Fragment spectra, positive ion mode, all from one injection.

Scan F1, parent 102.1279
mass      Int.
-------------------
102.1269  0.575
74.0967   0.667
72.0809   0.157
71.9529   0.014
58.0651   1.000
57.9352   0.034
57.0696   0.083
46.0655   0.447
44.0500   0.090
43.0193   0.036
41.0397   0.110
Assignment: Precursor loses C2H4 to 74.0967, C4H8 to 46.0655. Likely Triethylamine, CCN(CC)CC (C6H15N, [M+H]+).
Chance of each structure for C6H15N [M+H]+: Triethylamine, CCN(CC)CC (0.80); none of these (0.20)

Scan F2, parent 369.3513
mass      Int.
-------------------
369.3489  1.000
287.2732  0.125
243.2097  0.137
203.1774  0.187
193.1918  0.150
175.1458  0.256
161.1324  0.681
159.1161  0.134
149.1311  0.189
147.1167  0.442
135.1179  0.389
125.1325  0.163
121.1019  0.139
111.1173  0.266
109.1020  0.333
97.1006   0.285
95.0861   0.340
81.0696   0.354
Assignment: [M+H-2H2O]+ of C27H48O2; a weak lead is 5-beta-cholestan-3-beta,6-beta-diol, CC(C)CCCC(C)C1CCC2C3CC(O)C4CC(O)CCC4(C)C3CCC12C or something close to it. Class: Steroids and steroid derivatives.
Chance of each structure: Cholesterol, CC(C)CCCC(C)C1CCC2C3CC=C4CC(O)CCC4(C)C3CCC12C as [M+H-H2O]+ (0.30); 5-beta-cholestan-3-beta,6-beta-diol, CC(C)CCCC(C)C1CCC2C3CC(O)C4CC(O)CCC4(C)C3CCC12C as [M+H-2H2O]+ (0.05); none of these (0.65)

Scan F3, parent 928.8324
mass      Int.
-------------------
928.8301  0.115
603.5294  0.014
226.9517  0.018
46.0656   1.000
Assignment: Tentative composition C59H110NO6+. Class: Glycerolipids.

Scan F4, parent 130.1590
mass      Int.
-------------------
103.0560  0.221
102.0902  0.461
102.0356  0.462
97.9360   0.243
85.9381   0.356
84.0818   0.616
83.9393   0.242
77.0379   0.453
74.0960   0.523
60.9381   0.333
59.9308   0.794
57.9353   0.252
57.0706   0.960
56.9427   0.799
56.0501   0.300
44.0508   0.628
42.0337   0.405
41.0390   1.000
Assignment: Precursor loses C4H8 to 74.0960. Ion formula C8H20N+; adduct and structure open. Some main peaks are unassigned, so the spectrum may be mixed.

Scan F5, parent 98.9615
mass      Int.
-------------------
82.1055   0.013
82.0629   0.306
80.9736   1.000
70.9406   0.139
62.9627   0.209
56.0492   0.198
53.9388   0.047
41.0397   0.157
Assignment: Likely inorganic or metal-containing ion.

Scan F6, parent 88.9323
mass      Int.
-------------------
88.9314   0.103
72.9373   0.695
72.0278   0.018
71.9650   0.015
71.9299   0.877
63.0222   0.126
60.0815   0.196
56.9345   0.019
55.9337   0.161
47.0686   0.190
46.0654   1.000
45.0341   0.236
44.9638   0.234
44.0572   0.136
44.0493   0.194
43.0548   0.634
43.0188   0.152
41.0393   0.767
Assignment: Likely iron adduct ion: FeHO2+.

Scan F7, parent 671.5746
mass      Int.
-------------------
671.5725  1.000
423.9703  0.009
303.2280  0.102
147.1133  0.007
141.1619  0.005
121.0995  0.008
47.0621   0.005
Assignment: A weak lead: CE 18:2, C45H76O2, [M+Na]+.

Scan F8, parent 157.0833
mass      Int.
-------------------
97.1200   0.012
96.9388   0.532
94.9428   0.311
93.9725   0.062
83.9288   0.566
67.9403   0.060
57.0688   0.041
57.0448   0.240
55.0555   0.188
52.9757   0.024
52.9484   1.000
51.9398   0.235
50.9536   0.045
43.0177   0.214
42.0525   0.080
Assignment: Likely inorganic or metal-containing ion.

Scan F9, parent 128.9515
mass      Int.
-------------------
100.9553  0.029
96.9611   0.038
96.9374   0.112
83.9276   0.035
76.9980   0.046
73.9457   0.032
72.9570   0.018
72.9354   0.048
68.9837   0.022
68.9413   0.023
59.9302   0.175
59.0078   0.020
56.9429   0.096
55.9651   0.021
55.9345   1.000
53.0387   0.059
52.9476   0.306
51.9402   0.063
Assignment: Likely inorganic or metal-containing ion.

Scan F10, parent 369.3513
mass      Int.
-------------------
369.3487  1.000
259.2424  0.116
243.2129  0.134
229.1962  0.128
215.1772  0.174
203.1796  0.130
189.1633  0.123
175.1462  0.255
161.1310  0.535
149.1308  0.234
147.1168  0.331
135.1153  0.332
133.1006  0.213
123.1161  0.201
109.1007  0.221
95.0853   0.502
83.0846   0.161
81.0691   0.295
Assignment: Ion formula C27H45+; adduct and structure open.

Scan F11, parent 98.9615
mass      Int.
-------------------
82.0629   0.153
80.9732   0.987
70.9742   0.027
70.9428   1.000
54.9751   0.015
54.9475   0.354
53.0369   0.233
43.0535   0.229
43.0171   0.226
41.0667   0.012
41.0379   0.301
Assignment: Formula: undetermined. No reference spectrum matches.

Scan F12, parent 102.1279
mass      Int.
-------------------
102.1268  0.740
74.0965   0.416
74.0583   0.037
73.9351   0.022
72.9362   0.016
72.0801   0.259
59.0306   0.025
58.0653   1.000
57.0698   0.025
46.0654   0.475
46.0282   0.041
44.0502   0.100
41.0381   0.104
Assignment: Precursor loses C2H4 to 74.0965, C4H8 to 46.0654. Likely Triethylamine, CCN(CC)CC (C6H15N, [M+H]+). Class: Organonitrogen compounds.
Chance of each structure for C6H15N [M+H]+: Triethylamine, CCN(CC)CC (0.80); none of these (0.20)

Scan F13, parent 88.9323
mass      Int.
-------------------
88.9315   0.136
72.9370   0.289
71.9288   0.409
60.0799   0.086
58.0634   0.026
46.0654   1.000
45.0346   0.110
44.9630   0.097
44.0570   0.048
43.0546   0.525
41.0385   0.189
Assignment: Likely iron adduct ion: FeHO2+.

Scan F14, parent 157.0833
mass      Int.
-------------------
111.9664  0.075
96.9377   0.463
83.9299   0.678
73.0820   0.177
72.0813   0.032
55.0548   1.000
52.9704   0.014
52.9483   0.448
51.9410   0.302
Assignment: Likely inorganic or metal-containing ion.

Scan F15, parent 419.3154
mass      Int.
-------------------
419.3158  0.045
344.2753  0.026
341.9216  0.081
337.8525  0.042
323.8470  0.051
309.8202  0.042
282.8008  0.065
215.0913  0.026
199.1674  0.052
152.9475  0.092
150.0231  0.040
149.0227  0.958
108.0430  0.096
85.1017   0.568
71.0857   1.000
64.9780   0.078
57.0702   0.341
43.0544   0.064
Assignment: Low-mass fragments fit 85.1017 C6H13+, 71.0857 C5H11+, 57.0702 C4H9+, 43.0544 C3H7+. Ranked ion formulas (unconfirmed): C26H43O4+ (score 0.89, explains 53%). If right, neutral C26H42O4, [M+H]+. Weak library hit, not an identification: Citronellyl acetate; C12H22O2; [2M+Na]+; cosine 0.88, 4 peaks.

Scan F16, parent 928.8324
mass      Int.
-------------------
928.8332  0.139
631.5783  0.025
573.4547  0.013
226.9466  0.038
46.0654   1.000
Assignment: Tentative composition C59H110NO6+. Class: Glycerolipids.

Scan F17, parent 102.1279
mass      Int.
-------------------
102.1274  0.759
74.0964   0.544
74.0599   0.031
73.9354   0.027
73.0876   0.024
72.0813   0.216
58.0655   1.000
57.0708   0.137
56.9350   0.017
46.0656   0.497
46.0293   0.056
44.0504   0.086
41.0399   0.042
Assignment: Precursor loses C2H4 to 74.0964, C2H7N to 57.0708, C4H8 to 46.0656. Likely Triethylamine, CCN(CC)CC (C6H15N, [M+H]+).
Chance of each structure for C6H15N [M+H]+: Triethylamine, CCN(CC)CC (0.80); none of these (0.20)

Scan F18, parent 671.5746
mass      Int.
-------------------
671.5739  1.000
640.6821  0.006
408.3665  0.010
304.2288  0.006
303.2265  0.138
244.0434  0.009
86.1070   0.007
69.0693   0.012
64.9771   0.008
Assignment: Ion formula C45H76NaO2+; adduct and structure open. This ion alone may not settle the call.

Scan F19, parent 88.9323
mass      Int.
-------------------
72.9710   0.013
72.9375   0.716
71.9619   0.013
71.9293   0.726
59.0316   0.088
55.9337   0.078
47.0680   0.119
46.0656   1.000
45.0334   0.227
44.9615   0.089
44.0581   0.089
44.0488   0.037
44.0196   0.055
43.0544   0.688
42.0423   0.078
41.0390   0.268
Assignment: Likely iron adduct ion: FeHO2+.

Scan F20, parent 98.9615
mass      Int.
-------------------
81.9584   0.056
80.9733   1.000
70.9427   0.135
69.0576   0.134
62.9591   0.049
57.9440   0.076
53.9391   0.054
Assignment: Likely inorganic or metal-containing ion.

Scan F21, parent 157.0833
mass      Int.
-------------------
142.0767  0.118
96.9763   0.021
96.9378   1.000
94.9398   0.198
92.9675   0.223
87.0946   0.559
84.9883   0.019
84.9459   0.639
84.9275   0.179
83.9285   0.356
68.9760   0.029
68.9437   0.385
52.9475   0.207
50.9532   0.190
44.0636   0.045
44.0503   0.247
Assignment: Likely inorganic or metal-containing ion. A better scan would help confirm this.

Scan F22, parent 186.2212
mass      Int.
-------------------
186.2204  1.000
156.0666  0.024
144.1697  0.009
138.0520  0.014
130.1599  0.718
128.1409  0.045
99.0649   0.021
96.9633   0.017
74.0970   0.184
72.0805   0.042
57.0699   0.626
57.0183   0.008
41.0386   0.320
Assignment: Ion formula C12H28N+; adduct and structure open. Class: Organonitrogen compounds.

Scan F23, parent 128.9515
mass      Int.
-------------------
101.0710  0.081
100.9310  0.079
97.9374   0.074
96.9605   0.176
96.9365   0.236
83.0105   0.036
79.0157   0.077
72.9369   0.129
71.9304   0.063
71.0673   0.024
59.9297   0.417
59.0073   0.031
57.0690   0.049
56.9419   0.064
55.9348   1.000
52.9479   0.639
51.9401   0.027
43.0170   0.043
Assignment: Likely inorganic or metal-containing ion.

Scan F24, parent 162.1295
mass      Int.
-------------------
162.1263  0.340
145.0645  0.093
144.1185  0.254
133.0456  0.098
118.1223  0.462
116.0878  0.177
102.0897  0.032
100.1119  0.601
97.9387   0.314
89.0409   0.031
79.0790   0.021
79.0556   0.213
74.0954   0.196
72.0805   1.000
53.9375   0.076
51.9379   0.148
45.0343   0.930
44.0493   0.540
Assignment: Precursor loses H2O to 144.1185, C2H6O to 116.0878. Low-mass fragments fit 100.1119 C6H14N+, 72.0805 C4H10N+, 44.0493 C2H6N+. Formula: undetermined. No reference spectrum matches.

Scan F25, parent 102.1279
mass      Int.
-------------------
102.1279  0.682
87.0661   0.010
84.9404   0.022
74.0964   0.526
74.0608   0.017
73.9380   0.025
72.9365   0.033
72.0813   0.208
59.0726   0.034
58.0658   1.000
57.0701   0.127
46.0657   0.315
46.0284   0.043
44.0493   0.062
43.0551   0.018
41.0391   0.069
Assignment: Precursor loses C2H4 to 74.0964, C2H7N to 57.0701, C4H8 to 46.0657. Likely Triethylamine, CCN(CC)CC (C6H15N, [M+H]+). Class: Organonitrogen compounds.
Chance of each structure for C6H15N [M+H]+: Triethylamine, CCN(CC)CC (0.80); none of these (0.20)

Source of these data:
Organism: Homo sapiens
MS platform: 6545 Q-TOF LC/MS
Project: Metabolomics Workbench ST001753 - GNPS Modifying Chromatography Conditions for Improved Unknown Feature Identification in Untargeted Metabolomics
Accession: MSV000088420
